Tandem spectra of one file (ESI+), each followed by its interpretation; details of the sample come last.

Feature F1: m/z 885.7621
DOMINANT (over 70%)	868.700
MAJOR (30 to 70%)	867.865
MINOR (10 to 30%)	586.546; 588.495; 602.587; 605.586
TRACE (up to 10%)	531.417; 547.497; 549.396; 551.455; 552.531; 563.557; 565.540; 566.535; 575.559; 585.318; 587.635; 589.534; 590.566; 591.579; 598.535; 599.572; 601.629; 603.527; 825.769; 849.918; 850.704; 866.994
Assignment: Ion formula probably C55H101N2O6+. Another ion of the same compound would help confirm this. Retention time: 26.7 min.

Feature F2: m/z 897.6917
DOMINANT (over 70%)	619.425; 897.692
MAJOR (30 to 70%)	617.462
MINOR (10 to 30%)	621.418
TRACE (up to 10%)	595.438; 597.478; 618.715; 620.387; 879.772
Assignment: Composition C57H94NaO6+; not identified further. This scan alone may not settle the call. Retention time: 26.0 min.

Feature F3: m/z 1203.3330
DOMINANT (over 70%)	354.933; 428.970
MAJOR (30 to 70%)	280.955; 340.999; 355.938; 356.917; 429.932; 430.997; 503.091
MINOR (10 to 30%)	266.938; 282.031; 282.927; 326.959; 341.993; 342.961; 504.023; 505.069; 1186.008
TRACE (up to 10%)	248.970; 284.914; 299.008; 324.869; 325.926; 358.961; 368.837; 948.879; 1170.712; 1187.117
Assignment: Likely siloxane background ion. This scan alone may not settle the call. Confidence 0.93. Retention time: 25.8 min.

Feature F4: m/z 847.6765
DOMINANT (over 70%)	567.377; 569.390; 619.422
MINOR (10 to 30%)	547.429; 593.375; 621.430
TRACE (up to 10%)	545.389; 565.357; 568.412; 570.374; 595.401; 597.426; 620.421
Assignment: Composition C53H92NaO6+; not identified further. This scan alone may not settle the call. Some main peaks are unassigned, so the spectrum may be mixed. Retention time: 26.3 min.

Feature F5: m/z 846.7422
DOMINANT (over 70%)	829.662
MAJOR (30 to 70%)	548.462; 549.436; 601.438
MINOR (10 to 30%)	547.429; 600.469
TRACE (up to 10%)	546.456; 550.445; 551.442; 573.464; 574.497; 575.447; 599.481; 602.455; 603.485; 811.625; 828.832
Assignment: Ion formula probably C53H98NO6+. What was isolated is the M+2 isotope of that ion. Retention time: 26.6 min.

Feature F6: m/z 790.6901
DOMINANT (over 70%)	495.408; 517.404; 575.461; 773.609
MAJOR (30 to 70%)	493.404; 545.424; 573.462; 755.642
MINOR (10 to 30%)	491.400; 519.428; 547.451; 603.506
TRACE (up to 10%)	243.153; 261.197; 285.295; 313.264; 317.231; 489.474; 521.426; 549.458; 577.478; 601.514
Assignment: Ion formula probably C49H92NO6+. Some main peaks are unassigned, so the spectrum may be mixed. Retention time: 26.2 min.

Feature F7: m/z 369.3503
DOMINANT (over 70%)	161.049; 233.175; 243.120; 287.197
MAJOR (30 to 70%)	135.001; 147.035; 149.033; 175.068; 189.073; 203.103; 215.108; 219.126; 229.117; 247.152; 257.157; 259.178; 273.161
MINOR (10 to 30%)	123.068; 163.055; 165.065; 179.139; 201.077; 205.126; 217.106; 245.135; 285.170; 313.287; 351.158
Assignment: Composition C27H45+; not identified further. This scan alone may not settle the call. Some main peaks are unassigned, so the spectrum may be mixed. Retention time: 25.7 min.

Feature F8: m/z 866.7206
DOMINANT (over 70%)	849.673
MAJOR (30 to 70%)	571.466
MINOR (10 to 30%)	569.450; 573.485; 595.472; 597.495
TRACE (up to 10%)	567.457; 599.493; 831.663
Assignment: Ion formula probably C55H96NO6+. Some main peaks are unassigned, so the spectrum may be mixed. Retention time: 25.8 min.

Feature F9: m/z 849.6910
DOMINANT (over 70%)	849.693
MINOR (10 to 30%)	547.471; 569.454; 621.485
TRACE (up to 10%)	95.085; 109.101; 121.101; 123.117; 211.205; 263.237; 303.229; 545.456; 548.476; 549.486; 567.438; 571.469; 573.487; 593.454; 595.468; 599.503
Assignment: Ion formula probably C53H94NaO6+. Retention time: 26.7 min.
Fragment ions: 95.085 C7H11+; 109.101 C8H13+; 123.117 C9H15+; 211.205 C14H27O+; 263.237 C18H31O+; 303.229 C18H32NaO2+; 545.456 C35H61O4+; 547.471 C35H63O4+; 567.438 C35H60NaO4+; 573.487 C37H65O4+; 595.468 C37H64NaO4+; 599.503 C39H67O4+; 621.485 C39H66NaO4+; 849.693 C53H94NaO6+ precursor

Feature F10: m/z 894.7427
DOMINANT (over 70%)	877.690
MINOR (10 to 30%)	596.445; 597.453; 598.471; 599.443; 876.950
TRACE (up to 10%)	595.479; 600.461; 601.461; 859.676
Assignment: Ion formula probably C57H98NO6+. What was isolated is the M+2 isotope of that ion. Retention time: 25.9 min.

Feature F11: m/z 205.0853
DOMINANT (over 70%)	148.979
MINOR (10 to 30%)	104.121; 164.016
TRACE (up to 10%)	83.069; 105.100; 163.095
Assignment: Ion formula probably C12H13O3+. This scan alone may not settle the call. Some main peaks are unassigned, so the spectrum may be mixed. Retention time: 26.0 min.

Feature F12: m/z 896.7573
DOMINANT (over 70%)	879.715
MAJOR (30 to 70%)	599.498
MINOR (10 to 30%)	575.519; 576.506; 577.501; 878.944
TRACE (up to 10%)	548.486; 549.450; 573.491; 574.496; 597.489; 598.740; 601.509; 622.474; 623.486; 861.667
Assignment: Composition C57H100NO6+; not identified further. What was isolated is the M+2 isotope of that ion. Retention time: 26.7 min.

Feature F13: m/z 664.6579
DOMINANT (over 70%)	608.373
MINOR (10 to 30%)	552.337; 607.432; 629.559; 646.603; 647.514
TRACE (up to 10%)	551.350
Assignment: Ion formula probably C43H86NO3+. This scan alone may not settle the call. Some main peaks are unassigned, so the spectrum may be mixed. Retention time: 25.7 min.

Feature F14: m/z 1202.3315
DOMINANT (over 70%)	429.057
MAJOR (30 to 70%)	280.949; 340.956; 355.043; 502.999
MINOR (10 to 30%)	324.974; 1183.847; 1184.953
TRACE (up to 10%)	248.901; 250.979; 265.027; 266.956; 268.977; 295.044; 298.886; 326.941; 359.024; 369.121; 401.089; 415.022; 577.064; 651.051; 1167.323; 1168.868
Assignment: Likely siloxane background ion. This scan alone may not settle the call. Confidence 0.93. Retention time: 25.8 min.

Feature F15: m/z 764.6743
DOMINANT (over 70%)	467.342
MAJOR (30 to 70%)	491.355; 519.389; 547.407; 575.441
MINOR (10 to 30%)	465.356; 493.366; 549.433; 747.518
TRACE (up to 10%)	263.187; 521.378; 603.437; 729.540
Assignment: Ion formula probably C47H90NO6+. Some main peaks are unassigned, so the spectrum may be mixed. Retention time: 26.0 min.

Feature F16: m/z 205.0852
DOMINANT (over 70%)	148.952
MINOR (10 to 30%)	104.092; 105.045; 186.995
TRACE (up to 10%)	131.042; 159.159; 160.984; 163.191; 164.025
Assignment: Ion formula probably C12H13O3+. This scan alone may not settle the call. Some main peaks are unassigned, so the spectrum may be mixed. Retention time: 26.4 min.

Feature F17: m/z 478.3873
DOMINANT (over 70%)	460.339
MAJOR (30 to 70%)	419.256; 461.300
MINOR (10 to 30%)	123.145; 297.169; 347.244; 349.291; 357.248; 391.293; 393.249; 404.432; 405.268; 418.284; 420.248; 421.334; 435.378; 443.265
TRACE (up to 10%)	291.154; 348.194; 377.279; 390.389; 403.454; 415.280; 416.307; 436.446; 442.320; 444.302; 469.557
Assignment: Ion formula probably C29H52NO4+. Some main peaks are unassigned, so the spectrum may be mixed. Retention time: 25.6 min.

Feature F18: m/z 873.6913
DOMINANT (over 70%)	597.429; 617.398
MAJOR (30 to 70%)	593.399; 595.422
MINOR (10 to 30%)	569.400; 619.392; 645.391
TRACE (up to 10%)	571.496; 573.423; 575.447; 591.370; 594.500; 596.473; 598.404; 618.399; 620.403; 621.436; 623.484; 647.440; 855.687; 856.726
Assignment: Composition C55H94NaO6+; not identified further. This scan alone may not settle the call. Some main peaks are unassigned, so the spectrum may be mixed. Retention time: 26.5 min.

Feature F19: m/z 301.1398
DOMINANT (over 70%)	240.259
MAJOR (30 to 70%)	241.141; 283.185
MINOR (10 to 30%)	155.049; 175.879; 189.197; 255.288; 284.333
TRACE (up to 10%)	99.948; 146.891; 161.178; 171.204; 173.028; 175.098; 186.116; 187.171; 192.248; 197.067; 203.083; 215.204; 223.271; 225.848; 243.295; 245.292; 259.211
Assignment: Ion formula probably C16H22NaO4+. This scan alone may not settle the call. Retention time: 26.3 min.

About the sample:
Sample origin: Homo sapiens
MS platform: LTQ Velos ETD
Study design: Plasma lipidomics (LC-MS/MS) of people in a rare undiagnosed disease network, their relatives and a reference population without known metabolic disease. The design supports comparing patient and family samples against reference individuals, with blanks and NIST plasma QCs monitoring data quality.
Sample: method: LC-MS/MS lipidomics positive mode; material: blood plasma; clinical group: undiagnosed disease network participant (proband or relative)
Study: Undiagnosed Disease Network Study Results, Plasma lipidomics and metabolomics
